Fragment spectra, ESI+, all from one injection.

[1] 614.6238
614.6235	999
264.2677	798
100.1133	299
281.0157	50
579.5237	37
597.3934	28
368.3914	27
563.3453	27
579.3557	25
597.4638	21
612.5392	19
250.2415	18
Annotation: Tentatively the lipid Cer 42:1;O2 (C42H83NO3, [M+H-2H2O]+). This ion alone may not settle the call. Confidence 0.50. RT 8.9 min.
Fragment ions: 614.6235 precursor | 264.2677 C18H34N+

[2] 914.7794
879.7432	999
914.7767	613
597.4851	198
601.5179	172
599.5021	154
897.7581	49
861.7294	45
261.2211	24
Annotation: Best ion formula, uncertain: C57H104NO7+. RT 9.0 min.
Fragment ions: 914.7767 precursor | 897.7581 C57H101O7+ loss of NH3 | 879.7432 C57H99O6+ loss of H2O + NH3 | 861.7294 C57H97O5+ loss of 2 H2O + NH3 | 601.5179 C39H69O4+ | 599.5021 C39H67O4+ | 597.4851 C39H65O4+

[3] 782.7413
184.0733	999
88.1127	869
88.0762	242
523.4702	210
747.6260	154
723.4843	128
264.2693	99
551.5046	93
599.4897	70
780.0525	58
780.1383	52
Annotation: Small ions: 88.1127 C5H14N+, 88.0762 C4H10NO+. RT 9.4 min.

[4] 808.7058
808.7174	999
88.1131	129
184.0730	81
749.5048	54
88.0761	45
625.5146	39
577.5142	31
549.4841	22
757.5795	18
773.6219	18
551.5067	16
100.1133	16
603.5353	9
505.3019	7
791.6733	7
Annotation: Small ions: 88.1131 C5H14N+, 88.0761 C4H10NO+. RT 9.5 min.

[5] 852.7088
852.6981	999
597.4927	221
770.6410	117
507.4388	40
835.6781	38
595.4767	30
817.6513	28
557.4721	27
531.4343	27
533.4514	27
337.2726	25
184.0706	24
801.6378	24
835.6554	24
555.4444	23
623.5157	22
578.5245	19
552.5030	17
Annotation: Best ion formula, uncertain: C54H94NO6+. The call may need more than this one scan. RT 9.5 min.

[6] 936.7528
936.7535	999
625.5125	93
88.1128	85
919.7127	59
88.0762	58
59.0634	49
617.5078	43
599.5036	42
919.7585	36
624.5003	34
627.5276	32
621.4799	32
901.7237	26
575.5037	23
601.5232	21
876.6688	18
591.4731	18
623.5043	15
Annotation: Best ion formula, uncertain: C59H100NO7+. What was isolated is the M+2 isotope of that ion. RT 9.5 min.

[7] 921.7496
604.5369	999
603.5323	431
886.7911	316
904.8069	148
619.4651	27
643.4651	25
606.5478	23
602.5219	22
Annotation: The ion is C57H102NaO7+. This ion alone may not settle the call. RT 9.6 min.

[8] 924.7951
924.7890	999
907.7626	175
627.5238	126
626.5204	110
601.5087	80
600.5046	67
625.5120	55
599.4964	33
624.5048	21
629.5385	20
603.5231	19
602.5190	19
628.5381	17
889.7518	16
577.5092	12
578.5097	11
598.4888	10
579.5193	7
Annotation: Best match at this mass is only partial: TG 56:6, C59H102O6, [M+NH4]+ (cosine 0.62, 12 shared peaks). RT 10.1 min.

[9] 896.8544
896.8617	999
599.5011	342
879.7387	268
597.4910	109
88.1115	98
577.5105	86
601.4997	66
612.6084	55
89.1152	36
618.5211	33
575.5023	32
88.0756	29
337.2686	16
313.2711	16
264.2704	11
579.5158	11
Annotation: Best ion formula, uncertain: C56H112NO6+. What was isolated is the M+2 isotope of that ion. RT 10.5 min.

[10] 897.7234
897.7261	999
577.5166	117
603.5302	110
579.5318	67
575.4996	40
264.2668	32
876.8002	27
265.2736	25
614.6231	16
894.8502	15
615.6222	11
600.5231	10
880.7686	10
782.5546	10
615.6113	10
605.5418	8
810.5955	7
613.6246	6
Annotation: Best ion formula, uncertain: C55H102KO6+. RT 10.6 min.
Fragment ions: 897.7261 precursor | 615.6222 C41H84K+ | 615.6113 C42H79O2+ | 605.5418 C41H74K+ | 603.5302 C41H72K+ | 577.5166 C37H69O4+ | 575.4996 C39H68K+

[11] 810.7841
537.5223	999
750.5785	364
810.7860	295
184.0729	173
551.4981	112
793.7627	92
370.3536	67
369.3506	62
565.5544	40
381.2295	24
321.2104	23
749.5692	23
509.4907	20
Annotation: Best ion formula, uncertain: C51H104NO5+. RT 10.9 min.
Fragment ions: 810.7860 precursor | 793.7627 C51H101O5+ loss of NH3 | 565.5544 C37H73O3+ | 537.5223 C35H69O3+ | 369.3506 C27H45+

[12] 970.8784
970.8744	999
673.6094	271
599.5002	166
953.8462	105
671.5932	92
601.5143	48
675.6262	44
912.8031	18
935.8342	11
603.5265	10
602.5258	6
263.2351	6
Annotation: The ion is C62H116NO6+. This scan alone may not settle the call. RT 11.0 min.

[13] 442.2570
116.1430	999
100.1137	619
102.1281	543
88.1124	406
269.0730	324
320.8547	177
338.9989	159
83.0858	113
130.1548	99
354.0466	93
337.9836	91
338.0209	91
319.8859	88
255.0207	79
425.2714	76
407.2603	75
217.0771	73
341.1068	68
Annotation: Small ions: 116.1430 C7H18N+, 102.1281 C6H16N+, 88.1124 C5H14N+, 83.0858 C6H11+. RT 11.4 min.

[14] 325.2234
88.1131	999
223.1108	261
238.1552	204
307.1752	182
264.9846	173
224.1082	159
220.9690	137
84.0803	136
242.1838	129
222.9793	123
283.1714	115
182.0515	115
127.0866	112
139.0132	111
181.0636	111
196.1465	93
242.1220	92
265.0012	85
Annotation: Small ions: 139.0132 C5H3N2O3+, 88.1131 C5H14N+, 84.0803 C5H10N+. RT 12.1 min.

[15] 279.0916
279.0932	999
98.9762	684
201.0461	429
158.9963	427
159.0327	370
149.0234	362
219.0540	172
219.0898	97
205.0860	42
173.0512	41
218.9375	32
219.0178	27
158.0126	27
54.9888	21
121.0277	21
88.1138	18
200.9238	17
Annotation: Likely metal adduct ion. Confidence 0.56. RT 13.2 min.

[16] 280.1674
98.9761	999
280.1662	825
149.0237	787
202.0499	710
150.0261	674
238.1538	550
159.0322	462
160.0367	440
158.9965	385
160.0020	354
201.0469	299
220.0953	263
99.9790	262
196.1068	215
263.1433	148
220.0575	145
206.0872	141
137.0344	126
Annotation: Unassigned. RT 13.3 min.

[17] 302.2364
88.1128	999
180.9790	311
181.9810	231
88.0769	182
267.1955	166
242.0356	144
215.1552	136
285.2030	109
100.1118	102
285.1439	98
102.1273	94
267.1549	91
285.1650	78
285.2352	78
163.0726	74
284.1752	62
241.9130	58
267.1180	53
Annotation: Small ions: 102.1273 C6H16N+, 100.1118 C6H14N+, 88.1128 C5H14N+. RT 13.6 min.

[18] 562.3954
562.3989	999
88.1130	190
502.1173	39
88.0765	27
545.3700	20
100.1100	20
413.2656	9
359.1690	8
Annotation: Precursor loses NH3 to 545.3700. Small ions: 88.1130 C5H14N+, 88.0765 C4H10NO+. RT 13.6 min.

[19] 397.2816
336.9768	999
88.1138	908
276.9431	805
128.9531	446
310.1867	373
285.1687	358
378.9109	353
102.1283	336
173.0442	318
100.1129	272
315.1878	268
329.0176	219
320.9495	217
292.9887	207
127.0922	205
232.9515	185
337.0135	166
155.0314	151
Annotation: Small ions: 102.1283 C6H16N+, 100.1129 C6H14N+. RT 13.6 min.

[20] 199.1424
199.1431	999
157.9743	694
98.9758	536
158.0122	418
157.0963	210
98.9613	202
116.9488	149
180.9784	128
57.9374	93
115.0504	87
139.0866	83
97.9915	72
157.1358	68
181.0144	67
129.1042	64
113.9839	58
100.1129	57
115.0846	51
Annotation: Precursor loses C3H6 to 157.0963. Small ions: 115.0504 C4H7N2O2+, 100.1129 C6H14N+. RT 13.9 min.

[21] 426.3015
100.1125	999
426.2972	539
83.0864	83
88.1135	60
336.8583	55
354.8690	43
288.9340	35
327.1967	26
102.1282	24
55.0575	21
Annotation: Candidate ion formulas, none certain: C27H40NO3+, score 0.47; C24H44NO3S+, score 0.16. Small ions: 100.1125 C6H14N+, 83.0864 C6H11+. RT 14.2 min.

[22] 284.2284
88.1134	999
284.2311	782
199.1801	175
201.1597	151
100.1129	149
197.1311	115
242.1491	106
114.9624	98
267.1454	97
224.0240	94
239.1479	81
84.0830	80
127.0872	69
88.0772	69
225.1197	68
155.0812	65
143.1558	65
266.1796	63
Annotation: Unknown. RT 14.5 min.

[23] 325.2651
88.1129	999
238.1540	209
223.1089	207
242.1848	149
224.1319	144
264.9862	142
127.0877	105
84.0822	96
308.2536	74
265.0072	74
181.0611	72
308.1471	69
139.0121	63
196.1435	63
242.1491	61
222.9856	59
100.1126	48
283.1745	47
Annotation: Small ions: 88.1129 C5H14N+. RT 14.9 min.

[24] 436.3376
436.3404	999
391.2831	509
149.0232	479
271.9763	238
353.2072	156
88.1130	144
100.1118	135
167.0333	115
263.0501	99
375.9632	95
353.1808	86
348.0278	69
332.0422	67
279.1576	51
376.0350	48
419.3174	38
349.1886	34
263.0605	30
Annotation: Small ions: 100.1118 C6H14N+, 88.1130 C5H14N+. RT 15.0 min.

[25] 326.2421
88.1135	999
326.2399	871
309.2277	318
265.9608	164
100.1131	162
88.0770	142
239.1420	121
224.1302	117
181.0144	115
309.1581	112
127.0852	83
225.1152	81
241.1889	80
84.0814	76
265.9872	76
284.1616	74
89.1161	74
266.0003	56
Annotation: Small ions: 100.1131 C6H14N+, 84.0814 C5H10N+. RT 15.1 min.

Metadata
Species: Homo sapiens
Treatment: peak exercise
Material: plasma
Clinical group: scleroderma with PAH
Method: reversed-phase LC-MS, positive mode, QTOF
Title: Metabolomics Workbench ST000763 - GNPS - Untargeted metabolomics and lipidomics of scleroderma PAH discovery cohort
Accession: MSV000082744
